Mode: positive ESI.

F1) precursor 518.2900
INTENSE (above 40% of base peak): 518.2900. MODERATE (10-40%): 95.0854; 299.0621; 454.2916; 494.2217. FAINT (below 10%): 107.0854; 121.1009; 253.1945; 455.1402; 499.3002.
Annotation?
Small ions: 121.1009 C9H13+, 107.0854 C8H11+, 95.0854 C7H11+. No confident formula. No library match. Elutes at 3.5 min.

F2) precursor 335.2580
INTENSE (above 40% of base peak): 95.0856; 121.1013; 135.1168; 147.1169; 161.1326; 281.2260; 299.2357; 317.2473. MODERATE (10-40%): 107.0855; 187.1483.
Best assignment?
Precursor loses H2O to 317.2473, 2 H2O to 299.2357, 3 H2O to 281.2260. Assigned ions: 317.2473 C21H33O2+, 299.2357 C21H31O+, 281.2260 C21H29+, 147.1169 C11H15+. Tentatively 11-Keto-pregnanediol, CC(O)C1CCC2C3CCC4CC(O)CCC4(C)C3C(=O)CC12C or a related isomer (C21H34O3, [M+H]+). Elutes at 3.5 min.
Chance of each structure for C21H34O3 [M+H]+: 11-Keto-pregnanediol, CC(O)C1CCC2C3CCC4CC(O)CCC4(C)C3C(=O)CC12C, p=0.11; something else, p=0.89

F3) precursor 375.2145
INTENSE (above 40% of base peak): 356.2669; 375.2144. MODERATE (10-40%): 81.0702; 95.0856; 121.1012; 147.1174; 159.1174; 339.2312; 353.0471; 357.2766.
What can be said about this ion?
C20H32NaO5+; most likely C20H32O5 as [M+Na]+. No structure assigned. This scan alone may not settle the call. Elutes at 3.7 min.
Chance of each structure for C20H32O5 [M+Na]+: PGI2, CCCCCC(O)C=CC1C(O)CC2OC(=CCCCC(=O)O)CC21, p=0.18; CC(C)C1C=C2C(O)CC3C(C)(C(=O)O)CCCC3(C)C2(O)C(O)C1, p=0.06; Aquilarabietic acid D, CC(C)C1(O)CCC2C(=CC(O)C3C(C)(C(=O)O)CCCC23C)C1O, p=0.03; something else, p=0.73

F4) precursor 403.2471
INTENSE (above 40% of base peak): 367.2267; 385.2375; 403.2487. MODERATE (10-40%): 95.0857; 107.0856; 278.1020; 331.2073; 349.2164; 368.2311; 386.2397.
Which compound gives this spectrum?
Precursor loses H2O to 385.2375, 2 H2O to 367.2267, 3 H2O to 349.2164. Fragments: 385.2375 C24H33O4+, 367.2267 C24H31O3+, 349.2164 C24H29O2+, 95.0857 C7H11+. C24H35O5+; most likely C24H34O5 as [M+H]+. No structure assigned. Elutes at 3.4 min.
Chance of each structure for C24H34O5 [M+H]+: Dehydrocholic acid, CC(CCC(=O)O)C1CCC2C3C(=O)CC4CC(=O)CCC4(C)C3CC(=O)C12C, p=0.15; CC(CCC(=O)O)C1CCC2C3CC(=O)C4CC(=O)CCC4(C)C3CC(=O)C12C, p=0.08; something else, p=0.77

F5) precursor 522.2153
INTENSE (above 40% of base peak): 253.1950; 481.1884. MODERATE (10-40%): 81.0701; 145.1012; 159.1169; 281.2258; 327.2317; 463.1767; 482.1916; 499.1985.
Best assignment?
Small ions: 159.1169 C12H15+, 145.1012 C11H13+, 81.0701 C6H9+. Candidate ion formulas, none certain: C26H36NO8S+, score 0.11. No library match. Elutes at 3.5 min.

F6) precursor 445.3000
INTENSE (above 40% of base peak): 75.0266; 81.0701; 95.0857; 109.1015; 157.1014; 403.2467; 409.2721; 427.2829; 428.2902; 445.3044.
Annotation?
Small ions: 157.1014 C12H13+, 109.1015 C8H13+, 95.0857 C7H11+, 81.0701 C6H9+. No confident formula. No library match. Elutes at 3.6 min.

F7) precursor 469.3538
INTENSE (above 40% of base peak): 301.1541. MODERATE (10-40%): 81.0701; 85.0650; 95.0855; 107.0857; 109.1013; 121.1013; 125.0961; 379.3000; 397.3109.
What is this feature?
C27H49O6+; most likely C27H48O6 as [M+H]+. No structure assigned. Likely class: Steroids and steroid derivatives. This scan alone may not settle the call. Elutes at 3.6 min.

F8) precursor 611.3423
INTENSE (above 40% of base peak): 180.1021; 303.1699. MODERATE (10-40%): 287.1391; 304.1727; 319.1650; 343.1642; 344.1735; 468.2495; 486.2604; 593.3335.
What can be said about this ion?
Precursor loses H2O to 593.3335. Assigned ions: 468.2495 C26H34N3O5+, 303.1699 C17H23N2O3+, 180.1021 C10H14NO2+. C33H47N4O7+; most likely C33H46N4O7 as [M+H]+. No structure assigned. Elutes at 3.5 min.

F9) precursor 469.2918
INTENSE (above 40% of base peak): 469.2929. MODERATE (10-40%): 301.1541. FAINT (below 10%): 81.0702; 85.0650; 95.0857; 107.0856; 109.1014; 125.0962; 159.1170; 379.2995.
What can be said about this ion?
C27H42NaO5+; most likely C27H42O5 as [M+Na]+. No structure assigned. This scan alone may not settle the call. Elutes at 3.7 min.

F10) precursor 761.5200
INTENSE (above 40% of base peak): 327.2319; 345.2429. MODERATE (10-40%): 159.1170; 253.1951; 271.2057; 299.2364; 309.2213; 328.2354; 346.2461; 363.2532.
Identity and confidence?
Peaks explained: 363.2532 C22H35O4+, 345.2429 C22H33O3+, 327.2319 C22H31O2+, 299.2364 C21H31O+, 253.1951 C19H25+, 159.1170 C12H15+. Ion formula probably C44H73O10+. Elutes at 3.6 min.
Chance of each structure for C22H36O5 [2M+H]+: Bisnorcholic acid, CC(C(=O)O)C1CCC2C3C(O)CC4CC(O)CCC4(C)C3CC(O)C12C, p=0.30; Dinoravicholic acid, CC(C(=O)O)C1C(O)CC2C3C(O)CC4CC(O)CCC4(C)C3CCC21C, p=0.13; Dinorhyocholic acid, CC(C(=O)O)C1CCC2C3C(O)C(O)C4CC(O)CCC4(C)C3CCC12C, p=0.04; something else, p=0.53

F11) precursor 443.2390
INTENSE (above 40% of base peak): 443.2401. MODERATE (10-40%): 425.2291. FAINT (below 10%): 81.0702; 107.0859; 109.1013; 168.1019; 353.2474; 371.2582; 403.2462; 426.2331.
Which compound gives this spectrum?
Precursor loses H2O to 425.2291. Ion formula probably C24H36NaO6+. This scan alone may not settle the call. Elutes at 3.4 min.

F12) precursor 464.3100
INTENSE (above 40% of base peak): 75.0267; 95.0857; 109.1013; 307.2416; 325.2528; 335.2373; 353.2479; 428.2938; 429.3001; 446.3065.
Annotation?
Ion formula probably C28H43NNaO3+. This ion alone may not settle the call. Elutes at 3.6 min.

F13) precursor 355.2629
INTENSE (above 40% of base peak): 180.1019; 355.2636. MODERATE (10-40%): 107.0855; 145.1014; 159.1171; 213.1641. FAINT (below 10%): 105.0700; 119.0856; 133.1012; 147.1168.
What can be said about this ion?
Assigned ions: 159.1171 C12H15+, 145.1014 C11H13+, 107.0855 C8H11+. C24H35O2+; most likely C24H38O4 as [M+H-2H2O]+. No structure assigned. Elutes at 3.7 min.
Chance of each structure for C24H38O4 [M+H-2H2O]+: Apocholic acid, CC(CCC(=O)O)C1CCC2=C3CCC4CC(O)CCC4(C)C3CC(O)C21C, p=0.30; CC(CCC(=O)O)C1CCC2C3C(O)CC4CCC=CC4(C)C3CC(O)C12C, p=0.21; 7alpha-hydroxy-3-oxo-5beta-cholan-24-oate, CC(CCC(=O)O)C1CCC2C3C(O)CC4CC(=O)CCC4(C)C3CCC12C, p=0.12; something else, p=0.37

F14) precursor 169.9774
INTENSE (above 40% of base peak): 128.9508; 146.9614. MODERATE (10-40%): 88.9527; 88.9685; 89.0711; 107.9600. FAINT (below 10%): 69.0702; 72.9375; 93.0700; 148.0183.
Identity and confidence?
Likely metal adduct ion. Elutes at 3.7 min.

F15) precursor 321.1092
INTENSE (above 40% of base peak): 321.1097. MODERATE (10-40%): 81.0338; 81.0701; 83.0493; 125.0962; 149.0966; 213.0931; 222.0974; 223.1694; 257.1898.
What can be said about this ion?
[M+Na]+ of C18H18O4, probably Enterolactone, O=C1OCC(Cc2cccc(O)c2)C1Cc1cccc(O)c1. This ion alone may not settle the call. Elutes at 3.7 min.

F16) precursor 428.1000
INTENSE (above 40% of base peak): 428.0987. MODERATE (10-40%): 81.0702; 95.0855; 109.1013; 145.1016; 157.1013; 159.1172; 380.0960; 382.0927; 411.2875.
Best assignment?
Precursor loses CH2O2 to 382.0927, CH4S to 380.0960. Small ions: 159.1172 C12H15+, 157.1013 C12H13+, 145.1016 C11H13+, 109.1013 C8H13+, 95.0855 C7H11+, 81.0702 C6H9+. No confident formula. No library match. Elutes at 3.6 min.

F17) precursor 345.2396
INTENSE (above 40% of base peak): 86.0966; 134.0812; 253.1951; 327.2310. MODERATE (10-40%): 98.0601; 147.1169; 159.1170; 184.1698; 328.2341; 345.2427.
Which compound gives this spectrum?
Precursor loses H2O to 327.2310. Small ions: 147.1169 C11H15+, 134.0812 C5H12NO3+, 86.0966 C5H12N+. Often a marker: 86.0966 (leucine or isoleucine immonium); isomers are possible. No confident formula. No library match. Elutes at 3.4 min.

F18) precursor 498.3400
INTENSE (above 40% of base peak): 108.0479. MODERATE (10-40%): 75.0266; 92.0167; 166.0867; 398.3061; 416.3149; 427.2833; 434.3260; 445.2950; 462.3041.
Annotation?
Precursor loses CH2O2 + H2O to 434.3260. Ion formula probably C27H48NO7+. This scan alone may not settle the call. Elutes at 3.4 min.

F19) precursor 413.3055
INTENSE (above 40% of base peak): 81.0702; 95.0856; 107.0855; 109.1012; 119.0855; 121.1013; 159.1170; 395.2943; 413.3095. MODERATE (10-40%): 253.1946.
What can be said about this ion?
Precursor loses H2O to 395.2943. Small ions: 159.1170 C12H15+, 121.1013 C9H13+, 119.0855 C9H11+, 109.1012 C8H13+, 107.0855 C8H11+, 95.0856 C7H11+, 81.0702 C6H9+. No confident formula. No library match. Elutes at 3.6 min.

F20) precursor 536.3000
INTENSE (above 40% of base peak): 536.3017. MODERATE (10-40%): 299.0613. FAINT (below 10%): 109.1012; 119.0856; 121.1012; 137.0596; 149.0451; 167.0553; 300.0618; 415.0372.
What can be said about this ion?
Ion formula probably C27H47NNaO6S+. This ion alone may not settle the call. Elutes at 3.6 min.

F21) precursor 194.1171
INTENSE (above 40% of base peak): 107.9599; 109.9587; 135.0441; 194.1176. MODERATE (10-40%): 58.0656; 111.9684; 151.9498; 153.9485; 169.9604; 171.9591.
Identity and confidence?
Precursor loses C3H9N to 135.0441. Peaks explained: 135.0441 C8H7O2+, 58.0656 C3H8N+. C11H16NO2+; most likely C11H15NO2 as [M+H]+. No structure assigned. Some main peaks are unassigned, so the spectrum may be mixed. Elutes at 3.3 min.

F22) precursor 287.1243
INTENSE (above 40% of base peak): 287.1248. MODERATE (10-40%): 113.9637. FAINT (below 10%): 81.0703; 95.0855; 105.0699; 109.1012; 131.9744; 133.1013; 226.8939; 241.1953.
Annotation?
C15H20NaO4+; most likely C15H20O4 as [M+Na]+. No structure assigned. This scan alone may not settle the call. Elutes at 3.5 min.

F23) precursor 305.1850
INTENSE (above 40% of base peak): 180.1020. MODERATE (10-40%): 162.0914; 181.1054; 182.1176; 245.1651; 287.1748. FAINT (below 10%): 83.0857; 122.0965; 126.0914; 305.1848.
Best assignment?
Precursor loses H2O to 287.1748, C2H4O2 to 245.1651. Small ions: 122.0965 C8H12N+, 83.0857 C6H11+. Candidate ion formulas, none certain: C17H25N2O3+, score 0.89. Top candidate: [M+H]+ of C17H24N2O3. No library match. Elutes at 3.4 min.

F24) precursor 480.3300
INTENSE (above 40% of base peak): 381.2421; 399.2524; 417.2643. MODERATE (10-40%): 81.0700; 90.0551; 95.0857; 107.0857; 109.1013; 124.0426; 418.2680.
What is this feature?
Assigned ions: 417.2643 C25H37O5+, 399.2524 C25H35O4+. Ion formula probably C27H46NO6+. Elutes at 3.6 min.

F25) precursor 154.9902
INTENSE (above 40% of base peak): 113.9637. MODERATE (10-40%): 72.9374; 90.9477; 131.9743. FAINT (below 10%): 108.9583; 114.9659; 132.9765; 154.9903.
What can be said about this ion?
Likely inorganic or metal-containing ion. Elutes at 3.7 min.

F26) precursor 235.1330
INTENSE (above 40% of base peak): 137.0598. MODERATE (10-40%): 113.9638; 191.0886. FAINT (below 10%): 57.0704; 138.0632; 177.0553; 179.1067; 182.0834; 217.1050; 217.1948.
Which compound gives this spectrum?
Main product ions: 179.1067 C11H15O2+, 137.0598 C8H9O2+. C14H19O3+; most likely C14H18O3 as [M+H]+. No structure assigned. Elutes at 3.5 min.

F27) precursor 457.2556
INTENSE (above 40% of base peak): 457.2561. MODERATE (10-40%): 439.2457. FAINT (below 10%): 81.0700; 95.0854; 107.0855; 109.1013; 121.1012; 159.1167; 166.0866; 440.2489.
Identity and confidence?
Precursor loses H2O to 439.2457. Fragments: 439.2457 C25H36NaO5+, 159.1167 C12H15+, 121.1012 C9H13+, 109.1013 C8H13+, 95.0854 C7H11+, 81.0700 C6H9+. C25H38NaO6+; most likely C25H38O6 as [M+Na]+. No structure assigned. Likely class: Prenol lipids. Elutes at 3.6 min.

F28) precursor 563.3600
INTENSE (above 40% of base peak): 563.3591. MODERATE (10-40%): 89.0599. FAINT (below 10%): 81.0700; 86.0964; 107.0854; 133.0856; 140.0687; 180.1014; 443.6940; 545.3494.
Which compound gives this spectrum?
Precursor loses H2O to 545.3494. Small ions: 107.0854 C8H11+, 89.0599 C4H9O2+, 86.0964 C5H12N+, 81.0700 C6H9+. Often a marker: 89.0599 (polyethylene glycol unit), 86.0964 (leucine or isoleucine immonium); isomers are possible. No confident formula. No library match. Elutes at 3.7 min.

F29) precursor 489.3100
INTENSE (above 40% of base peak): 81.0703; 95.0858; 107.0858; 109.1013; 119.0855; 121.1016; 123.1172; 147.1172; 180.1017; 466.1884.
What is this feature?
Small ions: 147.1172 C11H15+, 123.1172 C9H15+, 121.1016 C9H13+, 119.0855 C9H11+, 109.1013 C8H13+, 107.0858 C8H11+, 95.0858 C7H11+, 81.0703 C6H9+. Candidate ion formulas, none certain: C31H41N2O3+, score 0.13. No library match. Elutes at 3.4 min.

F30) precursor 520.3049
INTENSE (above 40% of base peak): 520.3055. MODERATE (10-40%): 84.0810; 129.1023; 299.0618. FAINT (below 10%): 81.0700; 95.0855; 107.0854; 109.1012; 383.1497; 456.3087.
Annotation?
Small ions: 109.1012 C8H13+, 107.0854 C8H11+, 95.0855 C7H11+, 84.0810 C5H10N+, 81.0700 C6H9+. Often a marker: 84.0810 (lysine or pipecolate immonium); isomers are possible. No confident formula. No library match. Elutes at 3.4 min.

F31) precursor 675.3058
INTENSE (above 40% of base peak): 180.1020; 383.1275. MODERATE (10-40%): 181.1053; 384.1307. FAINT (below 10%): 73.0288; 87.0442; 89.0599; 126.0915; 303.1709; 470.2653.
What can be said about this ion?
Small ions: 89.0599 C4H9O2+, 73.0288 C3H5O2+. No confident formula. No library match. Elutes at 3.4 min.

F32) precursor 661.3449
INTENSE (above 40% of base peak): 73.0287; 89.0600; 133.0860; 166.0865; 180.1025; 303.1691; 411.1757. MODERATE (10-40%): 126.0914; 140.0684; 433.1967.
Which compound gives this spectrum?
Assigned ions: 303.1691 C17H23N2O3+, 180.1025 C10H14NO2+, 89.0600 C4H9O2+. Ion formula probably C33H49N4O10+. Elutes at 3.4 min.

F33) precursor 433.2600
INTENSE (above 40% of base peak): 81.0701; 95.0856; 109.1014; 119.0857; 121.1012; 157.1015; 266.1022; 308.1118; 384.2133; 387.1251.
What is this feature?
Ion formula probably C25H37O6+. This scan alone may not settle the call. Elutes at 3.4 min.

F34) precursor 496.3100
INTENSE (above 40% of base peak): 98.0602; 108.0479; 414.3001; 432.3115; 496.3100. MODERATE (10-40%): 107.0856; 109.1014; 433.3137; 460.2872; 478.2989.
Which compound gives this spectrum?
Precursor loses H2O to 478.2989, 2 H2O to 460.2872. Fragment formulas: 108.0479 C3H10NOS+, 98.0602 C5H8NO+. C27H46NO5S+; most likely C27H45NO5S as [M+H]+. No structure assigned. Elutes at 3.5 min.
Chance of each structure for C27H45NO5S [M+H]+: CC(CCC(=O)NCCS(C)=O)C1CCC2C3C(O)CC4CC(O)CCC4(C)C3CC(=O)C12C (in silico), p=0.14; something else, p=0.86

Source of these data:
Source: Rattus norvegicus
MS platform: Q Exactive
Material: feces
Title: ONR RatStudy
